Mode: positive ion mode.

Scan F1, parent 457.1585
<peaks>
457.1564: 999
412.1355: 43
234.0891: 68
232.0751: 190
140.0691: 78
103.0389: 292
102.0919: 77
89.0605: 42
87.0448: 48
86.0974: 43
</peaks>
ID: Tentative composition C21H26N2NaO8+. This ion alone may not settle the call. Retention 3.0 min.
Peaks: m/z 86.0974 C5H12N+; m/z 87.0448 C4H7O2+; m/z 89.0605 C4H9O2+; m/z 102.0919 C5H12NO+; m/z 103.0389 C4H7O3+; m/z 140.0691 C5H11NNaO2+; m/z 232.0751 C16H10NO+; m/z 234.0891 C14H13NNaO+; m/z 412.1355 C20H23NNaO7+ (loss of CH3NO); m/z 457.1564 C21H26N2NaO8+ precursor

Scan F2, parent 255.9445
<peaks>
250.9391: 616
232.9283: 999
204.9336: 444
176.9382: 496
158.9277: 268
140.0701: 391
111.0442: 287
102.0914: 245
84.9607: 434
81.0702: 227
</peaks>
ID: Reads as inorganic or metal-containing ion. Retention 3.0 min.

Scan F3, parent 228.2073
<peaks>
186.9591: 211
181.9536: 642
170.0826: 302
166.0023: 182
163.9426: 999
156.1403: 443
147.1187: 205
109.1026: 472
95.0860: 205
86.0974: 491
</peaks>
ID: Tentative composition C12H26N3O+. A better scan would help confirm this. Retention 3.0 min.

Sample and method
Species: Zea mays
Mass spectrometer: Q-Exactive
Preparation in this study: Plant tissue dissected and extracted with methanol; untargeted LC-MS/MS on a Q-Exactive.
Extract: methanol
Treatment: untreated control
Material: corn plant tissue
Study: Corn-Bacillus Interaction V
MassIVE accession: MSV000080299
